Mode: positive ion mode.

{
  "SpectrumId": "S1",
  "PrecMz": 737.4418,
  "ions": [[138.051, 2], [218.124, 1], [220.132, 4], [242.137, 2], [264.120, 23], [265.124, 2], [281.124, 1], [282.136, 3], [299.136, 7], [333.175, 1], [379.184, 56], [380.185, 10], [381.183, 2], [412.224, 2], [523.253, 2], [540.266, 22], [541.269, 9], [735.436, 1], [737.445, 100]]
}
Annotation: Tentative composition C40H65O12+. Another ion of the same compound would help confirm this. Eluted at 193 s.

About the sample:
Organism: Cyanobacteria
Instrument: maXis
Preparation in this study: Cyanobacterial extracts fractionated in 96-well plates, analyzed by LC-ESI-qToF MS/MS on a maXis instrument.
Method: LC-ESI-qToF MS/MS, maXis
Study: Cyanobacteria
MassIVE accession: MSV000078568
